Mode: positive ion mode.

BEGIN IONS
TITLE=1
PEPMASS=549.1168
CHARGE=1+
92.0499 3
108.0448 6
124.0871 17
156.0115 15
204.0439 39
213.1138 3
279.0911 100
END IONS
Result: Low-mass fragments fit 124.0871 C6H10N3+, 108.0448 C6H6NO+. RT 4.9 min.

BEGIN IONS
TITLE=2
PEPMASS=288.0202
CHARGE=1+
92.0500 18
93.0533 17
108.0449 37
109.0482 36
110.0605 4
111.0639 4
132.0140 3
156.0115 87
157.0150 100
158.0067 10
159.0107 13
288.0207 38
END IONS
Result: Peaks explained: 156.0115 C6H6NO2S+, 108.0449 C6H6NO+. Composition C10H11ClN3O3S+; not identified further. RT 5.3 min.

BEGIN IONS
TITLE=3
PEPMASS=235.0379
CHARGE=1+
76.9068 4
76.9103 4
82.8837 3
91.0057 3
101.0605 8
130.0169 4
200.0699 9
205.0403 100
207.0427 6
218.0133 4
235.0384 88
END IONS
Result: Tentative composition C10H8ClN4O+. RT 5.4 min.

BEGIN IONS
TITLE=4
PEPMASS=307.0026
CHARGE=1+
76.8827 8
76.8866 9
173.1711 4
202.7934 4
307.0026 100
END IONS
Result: Composition C10H9ClN4NaO2S+; not identified further. Another ion of the same compound would help confirm this. RT 5.4 min.

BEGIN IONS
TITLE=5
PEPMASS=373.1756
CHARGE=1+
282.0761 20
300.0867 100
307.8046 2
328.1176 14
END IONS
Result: Losses from the precursor: C2H7N to 328.1176. Formula candidates: C20H25N2O5+, score 0.52. Top candidate: [M+H]+ of C20H24N2O5. RT 6.9 min.

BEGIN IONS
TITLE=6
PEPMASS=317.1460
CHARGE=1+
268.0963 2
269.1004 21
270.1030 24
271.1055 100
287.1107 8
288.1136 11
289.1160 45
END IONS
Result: Losses from the precursor: C2H4 to 289.1160, C2H6O to 271.1055. RT 7.5 min.

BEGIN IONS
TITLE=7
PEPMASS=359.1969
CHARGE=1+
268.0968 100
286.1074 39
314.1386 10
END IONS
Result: Losses from the precursor: C2H7N to 314.1386. Tentative composition C20H27N2O4+. Some main peaks are unassigned, so the spectrum may be mixed. RT 7.5 min.

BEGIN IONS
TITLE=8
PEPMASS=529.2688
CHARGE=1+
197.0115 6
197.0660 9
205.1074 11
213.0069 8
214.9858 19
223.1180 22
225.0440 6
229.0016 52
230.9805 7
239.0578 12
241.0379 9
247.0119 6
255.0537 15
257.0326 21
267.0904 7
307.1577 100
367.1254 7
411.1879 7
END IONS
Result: Formula candidates: C23H45O11S+, score 0.73. Top candidate: [M+H]+ of C23H44O11S. RT 8.1 min.

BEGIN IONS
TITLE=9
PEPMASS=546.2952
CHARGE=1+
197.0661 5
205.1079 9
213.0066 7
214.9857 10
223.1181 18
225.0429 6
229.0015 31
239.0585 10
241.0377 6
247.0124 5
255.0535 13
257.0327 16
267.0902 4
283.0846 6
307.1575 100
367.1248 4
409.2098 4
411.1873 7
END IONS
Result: Formula candidates: C23H48NO11S+, score 0.41. RT 8.1 min.

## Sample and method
Mass spectrometer: Q Exactive
Run type: pooled QC
Method: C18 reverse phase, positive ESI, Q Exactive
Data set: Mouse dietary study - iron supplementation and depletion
Keywords: Dietary study, iron, metals
